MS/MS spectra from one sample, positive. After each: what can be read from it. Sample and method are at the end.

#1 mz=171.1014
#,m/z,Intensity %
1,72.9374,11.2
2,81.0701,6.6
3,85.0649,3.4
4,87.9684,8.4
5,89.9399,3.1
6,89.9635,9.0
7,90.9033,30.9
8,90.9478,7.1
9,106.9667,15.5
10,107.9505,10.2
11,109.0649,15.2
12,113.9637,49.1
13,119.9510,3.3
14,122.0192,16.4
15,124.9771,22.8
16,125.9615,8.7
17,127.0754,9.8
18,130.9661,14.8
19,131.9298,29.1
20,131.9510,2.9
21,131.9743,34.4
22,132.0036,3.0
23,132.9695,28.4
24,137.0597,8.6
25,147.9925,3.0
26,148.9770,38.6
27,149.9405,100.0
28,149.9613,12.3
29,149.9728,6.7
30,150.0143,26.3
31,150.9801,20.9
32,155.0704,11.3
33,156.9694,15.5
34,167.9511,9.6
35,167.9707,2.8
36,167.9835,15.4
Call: Best ion formula, uncertain: C9H15O3+. This spectrum alone may not be enough to confirm it. Some main peaks are unassigned, so the spectrum may be mixed. It comes off at 9 s.

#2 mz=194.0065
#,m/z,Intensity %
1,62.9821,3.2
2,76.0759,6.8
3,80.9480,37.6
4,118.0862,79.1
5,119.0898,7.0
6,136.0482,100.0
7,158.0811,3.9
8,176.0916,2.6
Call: No annotation. It comes off at 18 s.

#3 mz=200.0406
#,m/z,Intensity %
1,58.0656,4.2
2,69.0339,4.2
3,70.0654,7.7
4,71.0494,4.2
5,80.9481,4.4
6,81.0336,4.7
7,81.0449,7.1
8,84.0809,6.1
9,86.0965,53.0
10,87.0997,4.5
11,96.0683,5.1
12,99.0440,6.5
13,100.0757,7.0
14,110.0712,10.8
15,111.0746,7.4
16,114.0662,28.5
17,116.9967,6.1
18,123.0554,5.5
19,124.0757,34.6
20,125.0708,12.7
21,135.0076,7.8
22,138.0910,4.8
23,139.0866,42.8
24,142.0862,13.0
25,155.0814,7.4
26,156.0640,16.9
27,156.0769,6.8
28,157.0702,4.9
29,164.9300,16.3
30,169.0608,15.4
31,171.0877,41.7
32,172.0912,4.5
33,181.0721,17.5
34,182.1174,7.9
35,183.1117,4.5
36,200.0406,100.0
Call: Unknown. It comes off at 19 s.

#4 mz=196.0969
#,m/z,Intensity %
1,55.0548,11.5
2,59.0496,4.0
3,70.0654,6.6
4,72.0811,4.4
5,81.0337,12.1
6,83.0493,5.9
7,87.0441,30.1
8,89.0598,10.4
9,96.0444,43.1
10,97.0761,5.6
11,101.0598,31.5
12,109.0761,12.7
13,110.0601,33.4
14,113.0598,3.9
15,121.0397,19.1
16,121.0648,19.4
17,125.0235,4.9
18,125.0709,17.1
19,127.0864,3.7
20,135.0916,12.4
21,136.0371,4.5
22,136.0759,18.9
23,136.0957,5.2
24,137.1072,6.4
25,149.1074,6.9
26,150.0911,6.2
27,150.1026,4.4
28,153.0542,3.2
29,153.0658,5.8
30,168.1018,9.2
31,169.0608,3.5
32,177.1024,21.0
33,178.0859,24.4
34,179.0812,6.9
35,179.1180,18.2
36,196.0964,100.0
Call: C10H14NO3+; most likely C10H13NO3 as [M+H]+. No structure assigned. It comes off at 25 s.
Annotated peaks: 55.0548: C4H7+ (C6H7NO3 lost); 59.0496: C3H7O+ (C7H7NO2 lost); 70.0654: C4H8N+ (C6H6O3 lost); 72.0811: C4H10N+ (C6H4O3 lost); 81.0337: C5H5O+ (C5H9NO2 lost); 83.0493: C5H7O+ (C5H7NO2 lost); 87.0441: C4H7O2+ (C6H7NO lost); 89.0598: C4H9O2+ (C6H5NO lost); 96.0444: C5H6NO+ (C5H8O2 lost); 101.0598: C5H9O2+ (C5H5NO lost); 110.0601: C6H8NO+ (C4H6O2 lost); 113.0598: C6H9O2+ (C4H5NO lost); 121.0648: C8H9O+ (C2H5NO2 lost); 125.0235: C6H5O3+ (C4H9N lost); 136.0759: C8H10NO+ (C2H4O2 lost); 150.0911: C9H12NO+ (CH2O2 lost); 153.0542: C8H9O3+ (C2H5N lost); 168.1018: C9H14NO2+ (CO lost); 178.0859: C10H12NO2+ (H2O lost); 196.0964: C10H14NO3+ precursor

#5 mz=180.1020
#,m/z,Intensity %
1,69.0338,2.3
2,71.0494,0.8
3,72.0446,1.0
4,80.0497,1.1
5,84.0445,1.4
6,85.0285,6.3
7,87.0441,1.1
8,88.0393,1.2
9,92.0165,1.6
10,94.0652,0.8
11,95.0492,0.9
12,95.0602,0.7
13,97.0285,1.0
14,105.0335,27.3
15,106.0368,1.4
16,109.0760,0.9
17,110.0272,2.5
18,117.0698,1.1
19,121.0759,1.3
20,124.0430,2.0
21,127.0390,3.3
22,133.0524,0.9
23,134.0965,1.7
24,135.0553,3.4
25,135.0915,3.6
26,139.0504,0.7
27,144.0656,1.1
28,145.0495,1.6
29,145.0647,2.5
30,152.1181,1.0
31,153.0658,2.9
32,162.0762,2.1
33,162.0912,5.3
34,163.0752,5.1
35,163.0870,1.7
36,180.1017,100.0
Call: Best ion formula, uncertain: C10H14NO2+. This spectrum alone may not be enough to confirm it. It comes off at 26 s.
Annotated peaks: 69.0338: C4H5O+ (C6H9NO lost); 84.0445: C4H6NO+ (C6H8O lost); 85.0285: C4H5O2+ (C6H9N lost); 87.0441: C4H7O2+ (C6H7N lost); 88.0393: C3H6NO2+ (C7H8 lost); 105.0335: C7H5O+ (C3H9NO lost); 134.0965: C9H12N+ (CH2O2 lost); 145.0647: C10H9O+ (H2O + NH3 lost); 162.0912: C10H12NO+ (H2O lost); 163.0752: C10H11O2+ (NH3 lost); 180.1017: C10H14NO2+ precursor

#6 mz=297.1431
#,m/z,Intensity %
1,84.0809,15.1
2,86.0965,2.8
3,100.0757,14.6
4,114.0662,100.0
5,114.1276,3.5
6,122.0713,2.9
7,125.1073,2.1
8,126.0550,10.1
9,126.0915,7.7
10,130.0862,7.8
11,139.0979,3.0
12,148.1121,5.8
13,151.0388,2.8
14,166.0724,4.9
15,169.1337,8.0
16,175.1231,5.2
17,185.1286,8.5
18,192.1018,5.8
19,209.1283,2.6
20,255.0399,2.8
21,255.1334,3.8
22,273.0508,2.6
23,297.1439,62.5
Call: Low-mass fragments fit 169.1337 C9H17N2O+, 148.1121 C10H14N+, 130.0862 C6H12NO2+, 126.0915 C7H12NO+, 126.0550 C6H8NO2+, 114.0662 C4H8N3O+, 100.0757 C5H10NO+, 84.0809 C5H10N+. Commonly read as 84.0809 (lysine or pipecolate immonium), though other structures fit. It comes off at 37 s.

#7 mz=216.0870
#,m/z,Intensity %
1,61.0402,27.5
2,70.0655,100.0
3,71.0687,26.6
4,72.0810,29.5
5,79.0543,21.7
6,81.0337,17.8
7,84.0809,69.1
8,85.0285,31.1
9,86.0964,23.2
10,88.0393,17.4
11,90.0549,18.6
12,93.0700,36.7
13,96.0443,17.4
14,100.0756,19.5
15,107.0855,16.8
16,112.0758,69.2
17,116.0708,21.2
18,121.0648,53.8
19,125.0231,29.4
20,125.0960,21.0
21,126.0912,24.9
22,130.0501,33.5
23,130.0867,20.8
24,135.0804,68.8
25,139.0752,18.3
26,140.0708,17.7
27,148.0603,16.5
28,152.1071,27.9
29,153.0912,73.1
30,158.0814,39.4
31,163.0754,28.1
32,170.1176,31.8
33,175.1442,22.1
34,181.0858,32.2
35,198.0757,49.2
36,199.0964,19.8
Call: Best ion formula, uncertain: C9H14NO5+. It comes off at 40 s.
Annotated peaks: 70.0655: C4H8N+ (C5H6O5 lost); 72.0810: C4H10N+ (C5H4O5 lost); 79.0543: C6H7+ (C3H7NO5 lost); 81.0337: C5H5O+ (C4H9NO4 lost); 84.0809: C5H10N+ (C4H4O5 lost); 85.0285: C4H5O2+ (C5H9NO3 lost); 86.0964: C5H12N+ (C4H2O5 lost); 88.0393: C3H6NO2+ (C6H8O3 lost); 90.0549: C3H8NO2+ (C6H6O3 lost); 93.0700: C7H9+ (C2H5NO5 lost); 96.0443: C5H6NO+ (C4H8O4 lost); 100.0756: C5H10NO+ (C4H4O4 lost); 107.0855: C8H11+ (CH3NO5 lost); 112.0758: C6H10NO+ (C3H4O4 lost); 116.0708: C5H10NO2+ (C4H4O3 lost); 121.0648: C8H9O+ (CH5NO4 lost); 125.0231: C6H5O3+ (C3H9NO2 lost); 125.0960: C8H13O+ (CHNO4 lost); 126.0912: C7H12NO+ (C2H2O4 lost); 130.0501: C5H8NO3+ (C4H6O2 lost); 130.0867: C6H12NO2+ (C3H2O3 lost); 139.0752: C8H11O2+ (CH3NO3 lost); 140.0708: C7H10NO2+ (C2H4O3 lost); 148.0603: C5H10NO4+ (C4H4O lost); 158.0814: C7H12NO3+ (C2H2O2 lost); 198.0757: C9H12NO4+ (H2O lost)
Structure candidates for C9H13NO5 [M+H]+, most likely first: Succinyl-L-proline, O=C(O)CCC(=O)N1CCCC1C(=O)O: 10%; other: 90%

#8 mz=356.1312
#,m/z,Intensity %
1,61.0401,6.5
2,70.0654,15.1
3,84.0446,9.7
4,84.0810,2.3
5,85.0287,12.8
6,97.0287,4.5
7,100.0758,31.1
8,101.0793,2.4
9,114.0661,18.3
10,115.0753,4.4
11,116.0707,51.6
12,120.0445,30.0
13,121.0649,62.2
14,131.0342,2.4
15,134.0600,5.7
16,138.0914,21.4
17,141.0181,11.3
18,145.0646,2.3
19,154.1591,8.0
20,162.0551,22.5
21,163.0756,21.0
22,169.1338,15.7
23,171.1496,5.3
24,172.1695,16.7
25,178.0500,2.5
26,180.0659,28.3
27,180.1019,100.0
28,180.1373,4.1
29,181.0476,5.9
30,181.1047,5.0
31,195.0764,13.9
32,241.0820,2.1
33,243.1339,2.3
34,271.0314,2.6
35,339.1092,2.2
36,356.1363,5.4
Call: C16H22NO8+; most likely C16H21NO8 as [M+H]+. No structure assigned. It comes off at 41 s.
Annotated peaks: 70.0654: C4H8N+; 84.0446: C4H6NO+; 85.0287: C4H5O2+; 97.0287: C5H5O2+; 100.0758: C5H10NO+; 115.0753: C6H11O2+; 116.0707: C5H10NO2+; 120.0445: C7H6NO+; 121.0649: C8H9O+; 134.0600: C8H8NO+; 138.0914: C8H12NO+; 141.0181: C6H5O4+; 162.0551: C9H8NO2+ (C7H14O6 lost); 163.0756: C10H11O2+ (C6H11NO6 lost); 180.0659: C9H10NO3+ (C7H12O5 lost); 180.1019: C10H14NO2+ (C6H8O6 lost); 180.1373: C11H18NO+ (C5H4O7 lost); 356.1363: C16H22NO8+ precursor

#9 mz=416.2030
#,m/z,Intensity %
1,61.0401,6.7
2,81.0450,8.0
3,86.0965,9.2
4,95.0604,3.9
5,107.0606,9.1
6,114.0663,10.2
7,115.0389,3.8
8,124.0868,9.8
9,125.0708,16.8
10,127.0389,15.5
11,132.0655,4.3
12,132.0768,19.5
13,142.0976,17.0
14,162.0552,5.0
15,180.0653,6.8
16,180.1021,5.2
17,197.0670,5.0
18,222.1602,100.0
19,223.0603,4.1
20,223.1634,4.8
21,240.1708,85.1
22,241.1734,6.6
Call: C18H30N3O8+; most likely C18H29N3O8 as [M+H]+. No structure assigned. It comes off at 44 s.
Annotated peaks: 81.0450: C4H5N2+; 86.0965: C5H12N+; 107.0606: C6H7N2+; 114.0663: C4H8N3O+; 124.0868: C6H10N3+; 125.0708: C6H9N2O+; 127.0389: C6H7O3+; 132.0655: C5H10NO3+; 132.0768: C4H10N3O2+; 142.0976: C6H12N3O+; 162.0552: C9H8NO2+; 180.0653: C9H10NO3+; 180.1021: C10H14NO2+; 222.1602: C12H20N3O+ (C6H10O7 lost); 223.0603: C11H11O5+ (C7H19N3O3 lost); 240.1708: C12H22N3O2+ (C6H8O6 lost)
Structure candidates for C18H29N3O8 [M+H]+, most likely first: CCCCCC(=O)NC(COC1OC(C(=O)O)C(O)C(O)C1O)Cc1cnc[nH]1 (in silico): 12%; other: 88%

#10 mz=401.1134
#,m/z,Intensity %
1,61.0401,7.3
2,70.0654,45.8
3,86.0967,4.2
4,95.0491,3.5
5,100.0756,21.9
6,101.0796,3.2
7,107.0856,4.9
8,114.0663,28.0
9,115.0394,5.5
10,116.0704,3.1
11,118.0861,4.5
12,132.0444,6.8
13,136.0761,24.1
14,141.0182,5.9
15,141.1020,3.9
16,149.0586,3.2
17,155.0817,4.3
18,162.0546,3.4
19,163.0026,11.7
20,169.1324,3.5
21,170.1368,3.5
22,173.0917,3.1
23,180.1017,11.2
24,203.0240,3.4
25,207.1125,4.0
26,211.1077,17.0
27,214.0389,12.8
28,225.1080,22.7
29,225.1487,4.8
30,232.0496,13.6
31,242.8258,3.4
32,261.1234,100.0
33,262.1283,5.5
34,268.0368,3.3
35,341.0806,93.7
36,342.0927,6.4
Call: Low-mass fragments fit 136.0761 C8H10NO+, 115.0394 C5H7O3+, 114.0663 C4H8N3O+, 100.0756 C5H10NO+, 70.0654 C4H8N+. Commonly read as 136.0761 (tyrosine immonium), 70.0654 (proline immonium), though other structures fit. It comes off at 46 s.

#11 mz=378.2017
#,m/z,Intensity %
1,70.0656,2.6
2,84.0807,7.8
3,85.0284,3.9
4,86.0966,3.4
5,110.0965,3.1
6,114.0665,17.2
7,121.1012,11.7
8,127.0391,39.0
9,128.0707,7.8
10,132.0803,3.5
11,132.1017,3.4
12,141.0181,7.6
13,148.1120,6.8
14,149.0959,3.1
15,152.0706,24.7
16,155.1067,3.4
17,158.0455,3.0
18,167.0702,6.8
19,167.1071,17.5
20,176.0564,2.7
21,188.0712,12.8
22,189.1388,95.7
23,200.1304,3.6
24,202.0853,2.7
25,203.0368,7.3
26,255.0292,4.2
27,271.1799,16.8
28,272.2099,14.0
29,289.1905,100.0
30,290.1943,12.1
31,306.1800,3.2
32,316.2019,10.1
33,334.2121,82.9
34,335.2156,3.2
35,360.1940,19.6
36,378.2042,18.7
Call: Precursor loses CO2 to 334.2121. Formula candidates: C19H28N3O5+ 0.89. Top candidate: [M+H]+ of C19H27N3O5. If C19H28N3O5+: assigned ions: 334.2121 C18H28N3O3+, 316.2019 C18H26N3O2+, 289.1905 C17H25N2O2+, 271.1799 C17H23N2O+, 189.1388 C12H17N2+, 188.0712 C11H10NO2+, 167.1071 C10H15O2+, 167.0702 C9H11O3+, 152.0706 C8H10NO2+, 148.1120 C10H14N+, 141.0181 C6H5O4+, 128.0707 C6H10NO2+, 127.0391 C6H7O3+, 121.1012 C9H13+, 114.0665 C4H8N3O+, 84.0807 C5H10N+. It comes off at 53 s.

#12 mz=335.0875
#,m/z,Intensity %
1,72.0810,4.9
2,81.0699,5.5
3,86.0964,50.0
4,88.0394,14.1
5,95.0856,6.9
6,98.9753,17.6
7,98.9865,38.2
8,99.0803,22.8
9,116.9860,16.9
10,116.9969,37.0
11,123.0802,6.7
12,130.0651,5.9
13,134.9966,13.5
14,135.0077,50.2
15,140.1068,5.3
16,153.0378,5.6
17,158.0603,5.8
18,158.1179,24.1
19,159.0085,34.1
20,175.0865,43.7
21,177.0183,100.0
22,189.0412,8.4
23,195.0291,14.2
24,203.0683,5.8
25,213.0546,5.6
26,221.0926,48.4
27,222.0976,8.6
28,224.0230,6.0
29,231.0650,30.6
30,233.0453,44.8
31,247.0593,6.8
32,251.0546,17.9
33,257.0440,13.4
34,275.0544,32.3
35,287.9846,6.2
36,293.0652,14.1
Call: Reads as calcium adduct ion (CaC9H19N4O7+). It comes off at 62 s.

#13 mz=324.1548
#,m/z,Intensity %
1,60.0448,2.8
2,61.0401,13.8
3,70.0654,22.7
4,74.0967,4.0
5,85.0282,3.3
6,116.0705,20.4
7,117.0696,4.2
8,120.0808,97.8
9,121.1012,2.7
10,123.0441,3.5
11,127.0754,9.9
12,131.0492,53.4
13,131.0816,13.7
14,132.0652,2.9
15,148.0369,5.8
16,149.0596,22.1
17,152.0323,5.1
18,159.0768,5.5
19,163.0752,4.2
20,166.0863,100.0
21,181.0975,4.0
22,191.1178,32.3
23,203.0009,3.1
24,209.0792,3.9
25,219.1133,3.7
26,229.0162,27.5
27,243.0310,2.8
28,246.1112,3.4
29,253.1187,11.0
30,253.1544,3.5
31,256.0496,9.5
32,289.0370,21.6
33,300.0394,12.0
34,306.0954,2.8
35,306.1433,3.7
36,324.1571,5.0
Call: C15H22N3O5+; most likely C15H21N3O5 as [M+H]+. No structure assigned. It comes off at 63 s.
Annotated peaks: 70.0654: C4H8N+; 74.0967: C4H12N+; 116.0705: C5H10NO2+; 117.0696: C9H9+; 120.0808: C8H10N+; 127.0754: C7H11O2+ (C8H11N3O3 lost); 131.0492: C9H7O+ (C6H15N3O4 lost); 131.0816: C5H11N2O2+ (C10H11NO3 lost); 149.0596: C9H9O2+ (C6H13N3O3 lost); 159.0768: C6H11N2O3+ (C9H11NO2 lost); 163.0752: C10H11O2+ (C5H11N3O3 lost); 166.0863: C9H12NO2+ (C6H10N2O3 lost); 181.0975: C9H13N2O2+ (C6H9NO3 lost); 191.1178: C11H15N2O+ (C4H7NO4 lost); 253.1187: C12H17N2O4+ (C3H5NO lost); 324.1571: C15H22N3O5+ precursor
Structure candidates for C15H21N3O5 [M+H]+, most likely first: Ala-Ser-Phe, CC(N)C(=O)NC(CO)C(=O)NC(Cc1ccccc1)C(=O)O: 38%; Ser-Ala-Phe, CC(NC(=O)C(N)CO)C(=O)NC(Cc1ccccc1)C(=O)O: 18%; Ala-Phe-Ser, CC(N)C(=O)NC(Cc1ccccc1)C(=O)NC(CO)C(=O)O: 6%; Gly-Thr-Phe, CC(O)C(NC(=O)CN)C(=O)NC(Cc1ccccc1)C(=O)O: 5%; other: 33%

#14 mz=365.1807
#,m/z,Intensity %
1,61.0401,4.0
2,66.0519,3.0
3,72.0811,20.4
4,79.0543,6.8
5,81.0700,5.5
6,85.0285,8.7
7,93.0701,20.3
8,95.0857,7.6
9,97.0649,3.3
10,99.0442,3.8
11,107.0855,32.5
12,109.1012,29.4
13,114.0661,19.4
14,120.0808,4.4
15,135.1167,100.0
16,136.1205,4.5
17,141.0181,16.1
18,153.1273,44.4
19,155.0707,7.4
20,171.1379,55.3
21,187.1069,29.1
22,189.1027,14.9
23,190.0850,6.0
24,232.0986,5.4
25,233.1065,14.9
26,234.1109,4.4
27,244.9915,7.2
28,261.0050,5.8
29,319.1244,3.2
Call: C16H29O9+; most likely C16H28O9 as [M+H]+. No structure assigned. It comes off at 65 s.
Annotated peaks: 79.0543: C6H7+; 81.0700: C6H9+; 85.0285: C4H5O2+; 93.0701: C7H9+; 95.0857: C7H11+; 107.0855: C8H11+; 109.1012: C8H13+; 135.1167: C10H15+; 141.0181: C6H5O4+; 153.1273: C10H17O+; 155.0707: C8H11O3+; 171.1379: C10H19O2+ (C6H10O7 lost)

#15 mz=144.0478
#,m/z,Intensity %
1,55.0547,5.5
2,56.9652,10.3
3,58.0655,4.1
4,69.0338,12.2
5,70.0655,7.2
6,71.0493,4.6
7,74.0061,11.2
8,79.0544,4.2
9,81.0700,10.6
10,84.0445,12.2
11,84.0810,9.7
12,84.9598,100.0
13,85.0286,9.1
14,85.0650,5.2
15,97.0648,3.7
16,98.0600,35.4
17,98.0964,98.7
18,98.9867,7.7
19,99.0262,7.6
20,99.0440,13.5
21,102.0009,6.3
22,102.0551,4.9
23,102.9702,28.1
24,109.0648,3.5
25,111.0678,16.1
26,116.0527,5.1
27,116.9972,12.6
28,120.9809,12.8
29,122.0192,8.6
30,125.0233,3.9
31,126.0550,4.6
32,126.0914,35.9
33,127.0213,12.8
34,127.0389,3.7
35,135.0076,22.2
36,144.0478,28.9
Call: Best ion formula, uncertain: C6H10NOS+. It comes off at 65 s.

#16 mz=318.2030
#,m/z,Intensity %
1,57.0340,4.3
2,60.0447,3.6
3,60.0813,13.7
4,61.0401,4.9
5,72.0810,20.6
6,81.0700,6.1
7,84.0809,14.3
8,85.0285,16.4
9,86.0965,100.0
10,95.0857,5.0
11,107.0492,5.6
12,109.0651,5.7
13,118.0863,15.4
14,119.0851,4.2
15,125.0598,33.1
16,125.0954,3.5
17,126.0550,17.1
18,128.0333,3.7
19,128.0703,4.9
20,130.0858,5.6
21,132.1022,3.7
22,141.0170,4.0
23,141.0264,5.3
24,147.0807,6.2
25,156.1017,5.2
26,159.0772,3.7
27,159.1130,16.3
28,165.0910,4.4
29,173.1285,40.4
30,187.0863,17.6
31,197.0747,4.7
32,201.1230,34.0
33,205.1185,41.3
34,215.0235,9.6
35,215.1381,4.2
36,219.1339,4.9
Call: Best ion formula, uncertain: C14H28N3O5+. A better scan would help confirm this. It comes off at 66 s.
Annotated peaks: 57.0340: C3H5O+; 60.0813: C3H10N+; 72.0810: C4H10N+; 81.0700: C6H9+; 84.0809: C5H10N+; 85.0285: C4H5O2+; 86.0965: C5H12N+; 95.0857: C7H11+; 107.0492: C7H7O+; 109.0651: C7H9O+; 118.0863: C5H12NO2+; 119.0851: C9H11+ (C5H17N3O5 lost); 125.0598: C7H9O2+ (C7H19N3O3 lost); 126.0550: C6H8NO2+ (C8H20N2O3 lost); 128.0703: C6H10NO2+ (C8H18N2O3 lost); 130.0858: C6H12NO2+ (C8H16N2O3 lost); 147.0807: C10H11O+ (C4H17N3O4 lost); 156.1017: C8H14NO2+ (C6H14N2O3 lost); 159.1130: C7H15N2O2+ (C7H13NO3 lost); 165.0910: C10H13O2+ (C4H15N3O3 lost); 173.1285: C8H17N2O2+ (C6H11NO3 lost); 187.0863: C11H11N2O+ (C3H17NO4 lost); 201.1230: C9H17N2O3+ (C5H11NO2 lost); 205.1185: C8H17N2O4+ (C6H11NO lost); 215.1381: C10H19N2O3+ (C4H9NO2 lost); 219.1339: C9H19N2O4+ (C5H9NO lost)

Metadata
Organism: Homo sapiens
MS platform: Q Exactive
Method: C18 RP-UHPLC, positive mode, Q Exactive
Material: urine
Data set: IIN - Seed Urine Data
Tags: Urine, Diabetes, Human
